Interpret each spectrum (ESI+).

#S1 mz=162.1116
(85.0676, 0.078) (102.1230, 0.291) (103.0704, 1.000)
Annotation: Ion formula probably C7H16NO3+. Much of the strong signal is not assigned to this ion. Elutes at 1.9 min.

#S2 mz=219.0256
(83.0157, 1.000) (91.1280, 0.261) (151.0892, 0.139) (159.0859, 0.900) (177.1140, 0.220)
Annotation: Likely inorganic or metal-containing ion. A better scan would help confirm this. Elutes at 1.9 min.

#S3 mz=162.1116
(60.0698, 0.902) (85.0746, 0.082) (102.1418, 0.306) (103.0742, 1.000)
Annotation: Composition C7H16NO3+; not identified further. A better scan would help confirm this. Much of the strong signal is not assigned to this ion. Elutes at 2.0 min.

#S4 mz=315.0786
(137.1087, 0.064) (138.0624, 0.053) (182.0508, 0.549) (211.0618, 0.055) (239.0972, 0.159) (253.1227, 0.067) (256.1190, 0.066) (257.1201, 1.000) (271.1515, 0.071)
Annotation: Composition C10H16N2NaO8+; not identified further. A better scan would help confirm this. Much of the strong signal is not assigned to this ion. Elutes at 1.9 min.

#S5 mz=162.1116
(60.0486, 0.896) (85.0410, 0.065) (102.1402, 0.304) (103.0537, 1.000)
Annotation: Ion formula probably C7H16NO3+. A better scan would help confirm this. Much of the strong signal is not assigned to this ion. Elutes at 1.9 min.

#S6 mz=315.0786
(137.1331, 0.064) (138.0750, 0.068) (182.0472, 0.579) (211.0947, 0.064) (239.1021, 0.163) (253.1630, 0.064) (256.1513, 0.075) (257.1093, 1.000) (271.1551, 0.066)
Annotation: Composition C10H16N2NaO8+; not identified further. A better scan would help confirm this. Much of the strong signal is not assigned to this ion. Elutes at 1.9 min.

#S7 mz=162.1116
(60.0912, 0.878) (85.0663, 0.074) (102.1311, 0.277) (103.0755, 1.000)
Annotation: Ion formula probably C7H16NO3+. A better scan would help confirm this. Much of the strong signal is not assigned to this ion. Elutes at 1.9 min.

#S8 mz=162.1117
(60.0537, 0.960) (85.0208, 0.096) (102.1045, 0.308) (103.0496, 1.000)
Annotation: Ion formula probably C7H16NO3+. A better scan would help confirm this. Much of the strong signal is not assigned to this ion. Elutes at 1.9 min.

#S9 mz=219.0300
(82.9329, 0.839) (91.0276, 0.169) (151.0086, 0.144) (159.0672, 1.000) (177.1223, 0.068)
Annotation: Likely inorganic or metal-containing ion. A better scan would help confirm this. Elutes at 1.8 min.

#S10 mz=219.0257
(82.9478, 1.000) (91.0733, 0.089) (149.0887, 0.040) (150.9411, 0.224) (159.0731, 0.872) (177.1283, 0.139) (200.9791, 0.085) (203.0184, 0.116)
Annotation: Likely inorganic or metal-containing ion. A better scan would help confirm this. Elutes at 1.9 min.

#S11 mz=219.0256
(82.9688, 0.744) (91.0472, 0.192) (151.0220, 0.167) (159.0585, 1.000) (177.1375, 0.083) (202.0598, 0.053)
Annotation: Likely inorganic or metal-containing ion. A better scan would help confirm this. Elutes at 1.9 min.

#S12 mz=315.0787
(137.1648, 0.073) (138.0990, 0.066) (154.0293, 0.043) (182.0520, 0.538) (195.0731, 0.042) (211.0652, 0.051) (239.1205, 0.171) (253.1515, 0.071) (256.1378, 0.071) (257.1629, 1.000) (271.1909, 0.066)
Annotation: Composition C10H16N2NaO8+; not identified further. A better scan would help confirm this. Much of the strong signal is not assigned to this ion. Elutes at 1.9 min.

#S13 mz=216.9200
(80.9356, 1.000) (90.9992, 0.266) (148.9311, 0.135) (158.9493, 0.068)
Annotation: Likely inorganic or metal-containing ion. A better scan would help confirm this. Elutes at 1.8 min.

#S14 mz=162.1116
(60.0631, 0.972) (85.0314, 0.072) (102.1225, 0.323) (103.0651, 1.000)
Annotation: Ion formula probably C7H16NO3+. A better scan would help confirm this. Much of the strong signal is not assigned to this ion. Elutes at 1.9 min.

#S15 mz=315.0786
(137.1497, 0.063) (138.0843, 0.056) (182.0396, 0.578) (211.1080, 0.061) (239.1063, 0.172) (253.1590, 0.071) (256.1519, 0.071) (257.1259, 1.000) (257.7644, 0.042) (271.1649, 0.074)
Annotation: Ion formula probably C10H16N2NaO8+. A better scan would help confirm this. Much of the strong signal is not assigned to this ion. Elutes at 1.9 min.

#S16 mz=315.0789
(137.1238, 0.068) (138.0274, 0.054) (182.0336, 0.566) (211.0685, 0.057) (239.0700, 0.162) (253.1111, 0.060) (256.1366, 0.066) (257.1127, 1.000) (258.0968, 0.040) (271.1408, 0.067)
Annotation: Ion formula probably C10H16N2NaO8+. A better scan would help confirm this. Much of the strong signal is not assigned to this ion. Elutes at 1.9 min.

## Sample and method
Sample origin: Homo sapiens
MS platform: LTQ Orbitrap Velos (Thermo Scientific)
Preparation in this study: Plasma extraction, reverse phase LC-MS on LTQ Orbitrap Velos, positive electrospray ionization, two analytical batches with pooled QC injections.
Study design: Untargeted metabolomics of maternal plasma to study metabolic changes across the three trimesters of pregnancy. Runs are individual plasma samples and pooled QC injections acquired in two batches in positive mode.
Sample: material: maternal plasma
Title: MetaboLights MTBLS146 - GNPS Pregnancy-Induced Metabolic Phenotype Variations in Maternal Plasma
Keywords: Homo sapiens
